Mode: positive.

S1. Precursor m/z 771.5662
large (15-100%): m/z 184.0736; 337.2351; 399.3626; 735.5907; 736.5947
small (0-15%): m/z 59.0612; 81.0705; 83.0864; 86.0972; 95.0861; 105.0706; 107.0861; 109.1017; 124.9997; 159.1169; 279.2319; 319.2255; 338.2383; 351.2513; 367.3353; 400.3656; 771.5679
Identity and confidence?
Losses from the precursor: HCl to 735.5907. Small ions: 159.1169 C12H15+, 109.1017 C8H13+, 95.0861 C7H11+, 86.0972 C5H12N+, 81.0705 C6H9+, 59.0612 C2H7N2+. RT = 13.9 min

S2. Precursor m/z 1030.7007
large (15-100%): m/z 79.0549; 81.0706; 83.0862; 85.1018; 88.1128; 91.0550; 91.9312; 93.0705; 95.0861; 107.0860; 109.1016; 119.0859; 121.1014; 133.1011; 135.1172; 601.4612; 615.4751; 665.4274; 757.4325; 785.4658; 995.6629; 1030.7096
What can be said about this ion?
Losses from the precursor: H2O + NH3 to 995.6629. Small ions: 135.1172 C10H15+, 133.1011 C10H13+, 121.1014 C9H13+, 119.0859 C9H11+, 109.1016 C8H13+, 107.0860 C8H11+, 95.0861 C7H11+, 93.0705 C7H9+, 91.0550 C7H7+, 88.1128 C5H14N+, 85.1018 C6H13+, 83.0862 C6H11+, 81.0706 C6H9+, 79.0549 C6H7+. RT = 13.9 min

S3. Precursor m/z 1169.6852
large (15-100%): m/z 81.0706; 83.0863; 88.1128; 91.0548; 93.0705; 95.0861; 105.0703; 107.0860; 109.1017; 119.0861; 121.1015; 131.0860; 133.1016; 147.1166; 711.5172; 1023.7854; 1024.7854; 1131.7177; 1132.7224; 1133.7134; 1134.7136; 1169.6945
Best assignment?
Losses from the precursor: HCl to 1133.7134. Small ions: 133.1016 C10H13+, 131.0860 C10H11+, 121.1015 C9H13+, 119.0861 C9H11+, 109.1017 C8H13+, 107.0860 C8H11+, 105.0703 C8H9+, 95.0861 C7H11+, 93.0705 C7H9+, 91.0548 C7H7+, 88.1128 C5H14N+, 83.0863 C6H11+, 81.0706 C6H9+. RT = 13.9 min

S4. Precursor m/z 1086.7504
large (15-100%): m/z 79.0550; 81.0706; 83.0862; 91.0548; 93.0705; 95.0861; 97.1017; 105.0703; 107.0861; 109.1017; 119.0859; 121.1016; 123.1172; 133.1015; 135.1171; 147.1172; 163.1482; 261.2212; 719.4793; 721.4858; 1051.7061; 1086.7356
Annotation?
Small ions: 147.1172 C11H15+, 135.1171 C10H15+, 133.1015 C10H13+, 123.1172 C9H15+, 121.1016 C9H13+, 119.0859 C9H11+, 109.1017 C8H13+, 107.0861 C8H11+, 105.0703 C8H9+, 97.1017 C7H13+, 95.0861 C7H11+, 93.0705 C7H9+, 91.0548 C7H7+, 83.0862 C6H11+, 81.0706 C6H9+, 79.0550 C6H7+. RT = 13.9 min

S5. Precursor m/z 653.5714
large (15-100%): m/z 57.0708 [C4H9+]; 59.0613; 67.0551 [C5H7+]; 69.0706 [C5H9+]; 71.0864 [C5H11+]; 81.0706 [C6H9+]; 83.0863 [C6H11+]; 84.9119; 85.1018 [C6H13+]; 88.1128; 91.9309; 95.0862 [C7H11+]; 97.1018 [C7H13+]; 109.1016 [C8H13+]; 123.1168 [C9H15+]; 239.2370 [C16H31O+]; 267.2689 [C18H35O+]; 313.2741 [C19H37O3+]; 341.3054 [C21H41O3+]; 653.5695 [C40H77O6+ (precursor)]
small (0-15%): m/z 57.0342 [C3H5O+]; 111.1170 [C8H15+]
What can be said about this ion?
Tentative composition C40H77O6+. (p = 0.53). RT = 13.9 min

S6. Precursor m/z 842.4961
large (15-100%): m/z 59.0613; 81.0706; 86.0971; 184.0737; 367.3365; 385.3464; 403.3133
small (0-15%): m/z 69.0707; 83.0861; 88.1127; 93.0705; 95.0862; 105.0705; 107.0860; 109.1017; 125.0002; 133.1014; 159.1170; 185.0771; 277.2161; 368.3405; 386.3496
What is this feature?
Small ions: 159.1170 C12H15+, 133.1014 C10H13+, 109.1017 C8H13+, 107.0860 C8H11+, 105.0705 C8H9+, 95.0862 C7H11+, 93.0705 C7H9+, 88.1127 C5H14N+, 86.0971 C5H12N+, 83.0861 C6H11+, 81.0706 C6H9+, 69.0707 C5H9+, 59.0613 C2H7N2+. RT = 13.9 min

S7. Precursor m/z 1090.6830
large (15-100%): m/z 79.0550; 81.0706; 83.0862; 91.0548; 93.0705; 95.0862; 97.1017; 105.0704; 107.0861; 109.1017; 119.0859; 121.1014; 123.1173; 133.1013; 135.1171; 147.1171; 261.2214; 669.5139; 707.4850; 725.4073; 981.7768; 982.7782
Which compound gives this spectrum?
Small ions: 147.1171 C11H15+, 135.1171 C10H15+, 133.1013 C10H13+, 123.1173 C9H15+, 121.1014 C9H13+, 119.0859 C9H11+, 109.1017 C8H13+, 107.0861 C8H11+, 105.0704 C8H9+, 97.1017 C7H13+, 95.0862 C7H11+, 93.0705 C7H9+, 91.0548 C7H7+, 83.0862 C6H11+, 81.0706 C6H9+, 79.0550 C6H7+. RT = 13.9 min

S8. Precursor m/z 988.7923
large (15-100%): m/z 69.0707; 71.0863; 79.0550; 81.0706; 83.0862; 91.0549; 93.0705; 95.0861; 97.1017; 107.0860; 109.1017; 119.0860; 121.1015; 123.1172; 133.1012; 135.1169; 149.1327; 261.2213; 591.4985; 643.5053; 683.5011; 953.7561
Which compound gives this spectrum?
Losses from the precursor: H2O + NH3 to 953.7561. Small ions: 149.1327 C11H17+, 135.1169 C10H15+, 133.1012 C10H13+, 123.1172 C9H15+, 121.1015 C9H13+, 119.0860 C9H11+, 109.1017 C8H13+, 107.0860 C8H11+, 97.1017 C7H13+, 95.0861 C7H11+, 93.0705 C7H9+, 91.0549 C7H7+, 83.0862 C6H11+, 81.0706 C6H9+, 79.0550 C6H7+, 71.0863 C5H11+, 69.0707 C5H9+. RT = 13.9 min

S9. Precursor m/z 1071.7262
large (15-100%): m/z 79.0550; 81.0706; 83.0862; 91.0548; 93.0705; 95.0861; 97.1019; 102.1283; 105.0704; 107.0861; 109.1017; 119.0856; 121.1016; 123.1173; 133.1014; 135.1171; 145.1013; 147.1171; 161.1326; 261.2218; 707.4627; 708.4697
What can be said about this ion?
Small ions: 161.1326 C12H17+, 147.1171 C11H15+, 145.1013 C11H13+, 135.1171 C10H15+, 133.1014 C10H13+, 123.1173 C9H15+, 121.1016 C9H13+, 119.0856 C9H11+, 109.1017 C8H13+, 107.0861 C8H11+, 105.0704 C8H9+, 102.1283 C6H16N+, 97.1019 C7H13+, 95.0861 C7H11+, 93.0705 C7H9+, 91.0548 C7H7+, 83.0862 C6H11+, 81.0706 C6H9+, 79.0550 C6H7+. RT = 14.0 min

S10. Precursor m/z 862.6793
large (15-100%): m/z 81.0705 [C6H9+]; 86.0971 [C5H12N+]; 88.1127 [C5H14N+]; 91.9307; 146.9818; 184.0737; 399.3614; 423.1853
small (0-15%): m/z 60.0645; 83.0861 [C6H11+]; 90.9771; 95.0862 [C7H11+]; 107.0859 [C8H11+]; 109.1016 [C8H13+]; 124.9999; 159.1172 [C12H15+]; 185.0768; 349.2339; 350.2379; 367.3366; 421.1926; 789.5129
What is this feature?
Tentative composition C48H94N3NaO6P+. This ion alone may not settle the call. (p = 0.73). RT = 14.0 min

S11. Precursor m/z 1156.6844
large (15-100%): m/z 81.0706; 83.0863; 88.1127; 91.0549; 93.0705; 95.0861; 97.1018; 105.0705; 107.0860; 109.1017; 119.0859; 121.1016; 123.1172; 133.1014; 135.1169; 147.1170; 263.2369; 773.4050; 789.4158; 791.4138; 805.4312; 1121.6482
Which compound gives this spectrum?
Losses from the precursor: H2O + NH3 to 1121.6482. Small ions: 147.1170 C11H15+, 135.1169 C10H15+, 133.1014 C10H13+, 123.1172 C9H15+, 121.1016 C9H13+, 119.0859 C9H11+, 109.1017 C8H13+, 107.0860 C8H11+, 105.0705 C8H9+, 97.1018 C7H13+, 95.0861 C7H11+, 93.0705 C7H9+, 91.0549 C7H7+, 88.1127 C5H14N+, 83.0863 C6H11+, 81.0706 C6H9+. RT = 14.0 min

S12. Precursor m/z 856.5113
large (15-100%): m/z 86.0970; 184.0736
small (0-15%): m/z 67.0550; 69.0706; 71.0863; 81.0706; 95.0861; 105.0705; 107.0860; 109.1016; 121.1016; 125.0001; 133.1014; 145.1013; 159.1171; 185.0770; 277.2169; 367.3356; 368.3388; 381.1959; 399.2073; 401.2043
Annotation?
Small ions: 159.1171 C12H15+, 121.1016 C9H13+, 107.0860 C8H11+, 95.0861 C7H11+, 86.0970 C5H12N+, 81.0706 C6H9+, 71.0863 C5H11+, 69.0706 C5H9+. RT = 14.0 min

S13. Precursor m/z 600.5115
large (15-100%): m/z 60.0452 [C2H6NO+]; 334.2509 [C19H37KNO+]; 600.5129 [C37H71KNO2+ (precursor)]
small (0-15%): m/z 57.0708 [C4H9+]; 59.0611; 67.0550 [C5H7+]; 69.0706 [C5H9+]; 71.0863 [C5H11+]; 78.0113; 81.0706 [C6H9+]; 83.0862 [C6H11+]; 85.1017 [C6H13+]; 88.1127 [C5H14N+]; 89.0604; 91.9309; 95.0860 [C7H11+]; 97.1016 [C7H13+]; 133.0860; 306.2198 [C17H33KNO+]; 316.2391 [C19H35KN+]; 335.2540; 415.2546
Which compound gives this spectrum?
Tentative composition C37H71KNO2+. This ion alone may not settle the call. (p = 0.55). RT = 14.0 min

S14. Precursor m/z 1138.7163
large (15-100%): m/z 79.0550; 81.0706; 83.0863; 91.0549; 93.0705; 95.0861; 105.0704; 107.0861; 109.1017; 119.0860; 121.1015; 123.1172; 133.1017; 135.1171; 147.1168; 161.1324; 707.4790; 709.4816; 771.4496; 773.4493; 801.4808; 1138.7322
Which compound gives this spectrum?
Small ions: 135.1171 C10H15+, 133.1017 C10H13+, 123.1172 C9H15+, 121.1015 C9H13+, 119.0860 C9H11+, 109.1017 C8H13+, 107.0861 C8H11+, 105.0704 C8H9+, 95.0861 C7H11+, 93.0705 C7H9+, 91.0549 C7H7+, 83.0863 C6H11+, 81.0706 C6H9+, 79.0550 C6H7+. RT = 14.0 min

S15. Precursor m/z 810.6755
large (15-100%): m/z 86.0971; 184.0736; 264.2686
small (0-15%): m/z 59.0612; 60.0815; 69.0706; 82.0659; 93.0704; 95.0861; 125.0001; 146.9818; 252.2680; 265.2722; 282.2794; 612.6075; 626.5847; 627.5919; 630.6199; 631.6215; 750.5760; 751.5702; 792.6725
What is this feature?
Small ions: 86.0971 C5H12N+, 82.0659 C5H8N+, 59.0612 C2H7N2+. RT = 14.0 min

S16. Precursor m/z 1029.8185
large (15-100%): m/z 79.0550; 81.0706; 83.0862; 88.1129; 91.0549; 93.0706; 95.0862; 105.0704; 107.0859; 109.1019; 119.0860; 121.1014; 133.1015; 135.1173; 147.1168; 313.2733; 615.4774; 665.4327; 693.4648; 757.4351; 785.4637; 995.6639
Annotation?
Small ions: 135.1173 C10H15+, 133.1015 C10H13+, 121.1014 C9H13+, 119.0860 C9H11+, 109.1019 C8H13+, 107.0859 C8H11+, 105.0704 C8H9+, 95.0862 C7H11+, 93.0706 C7H9+, 91.0549 C7H7+, 88.1129 C5H14N+, 83.0862 C6H11+, 81.0706 C6H9+, 79.0550 C6H7+. RT = 14.0 min

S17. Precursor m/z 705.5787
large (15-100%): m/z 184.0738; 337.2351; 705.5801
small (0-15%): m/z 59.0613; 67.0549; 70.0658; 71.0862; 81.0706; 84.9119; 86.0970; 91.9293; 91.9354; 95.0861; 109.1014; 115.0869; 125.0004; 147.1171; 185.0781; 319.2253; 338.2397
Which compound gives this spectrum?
Small ions: 147.1171 C11H15+, 115.0869 C5H11N2O+, 109.1014 C8H13+, 95.0861 C7H11+, 81.0706 C6H9+, 59.0613 C2H7N2+. RT = 14.0 min

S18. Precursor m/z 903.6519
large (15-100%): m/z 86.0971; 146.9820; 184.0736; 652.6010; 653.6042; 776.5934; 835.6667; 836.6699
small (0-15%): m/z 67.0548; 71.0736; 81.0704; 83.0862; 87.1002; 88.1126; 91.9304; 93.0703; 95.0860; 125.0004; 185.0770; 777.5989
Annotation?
Small ions: 86.0971 C5H12N+, 81.0704 C6H9+. RT = 14.0 min

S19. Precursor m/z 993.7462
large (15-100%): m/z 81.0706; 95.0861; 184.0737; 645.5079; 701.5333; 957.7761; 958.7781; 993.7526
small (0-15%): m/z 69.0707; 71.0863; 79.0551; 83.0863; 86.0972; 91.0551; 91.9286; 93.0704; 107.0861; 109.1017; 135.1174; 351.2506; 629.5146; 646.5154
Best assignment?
Losses from the precursor: HCl to 957.7761. Small ions: 135.1174 C10H15+, 109.1017 C8H13+, 107.0861 C8H11+, 95.0861 C7H11+, 93.0704 C7H9+, 91.0551 C7H7+, 86.0972 C5H12N+, 83.0863 C6H11+, 81.0706 C6H9+, 79.0551 C6H7+, 71.0863 C5H11+, 69.0707 C5H9+. RT = 14.0 min

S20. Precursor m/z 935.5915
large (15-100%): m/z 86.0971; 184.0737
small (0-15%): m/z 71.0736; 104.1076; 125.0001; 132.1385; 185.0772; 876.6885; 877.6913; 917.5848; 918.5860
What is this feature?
Losses from the precursor: H2O to 917.5848. Small ions: 104.1076 C5H14NO+, 86.0971 C5H12N+. RT = 14.0 min

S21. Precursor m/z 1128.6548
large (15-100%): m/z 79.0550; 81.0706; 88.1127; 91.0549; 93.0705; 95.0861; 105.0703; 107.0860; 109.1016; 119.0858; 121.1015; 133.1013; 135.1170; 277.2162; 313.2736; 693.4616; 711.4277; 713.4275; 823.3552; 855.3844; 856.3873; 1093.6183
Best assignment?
Losses from the precursor: H2O + NH3 to 1093.6183. Small ions: 135.1170 C10H15+, 133.1013 C10H13+, 121.1015 C9H13+, 119.0858 C9H11+, 109.1016 C8H13+, 107.0860 C8H11+, 105.0703 C8H9+, 95.0861 C7H11+, 93.0705 C7H9+, 91.0549 C7H7+, 88.1127 C5H14N+, 81.0706 C6H9+, 79.0550 C6H7+. RT = 14.1 min

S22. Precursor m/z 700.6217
large (15-100%): m/z 81.0706 [C6H9+]; 95.0862 [C7H11+]; 109.1017 [C8H13+]; 135.1170 [C10H15+]; 147.1170 [C11H15+]; 161.1326 [C12H17+]; 369.3521 [C27H45+]; 370.3557
small (0-15%): m/z 67.0551 [C5H7+]; 69.0706 [C5H9+]; 71.0862 [C5H11+]; 83.0863 [C6H11+]; 88.1127; 97.1017 [C7H13+]; 107.0861 [C8H11+]; 121.1016 [C9H13+]; 123.1173 [C9H15+]; 133.1014 [C10H13+]; 149.1327 [C11H17+]; 175.1482 [C13H19+]; 239.0943; 279.2321 [C18H31O2+]
What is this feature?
Likely formula C45H78O4 ([M+NH4]+, ion C45H82NO4+). (p = 0.80). RT = 14.1 min

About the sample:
Organism: Homo sapiens
MS platform: Q-Exactive
Preparation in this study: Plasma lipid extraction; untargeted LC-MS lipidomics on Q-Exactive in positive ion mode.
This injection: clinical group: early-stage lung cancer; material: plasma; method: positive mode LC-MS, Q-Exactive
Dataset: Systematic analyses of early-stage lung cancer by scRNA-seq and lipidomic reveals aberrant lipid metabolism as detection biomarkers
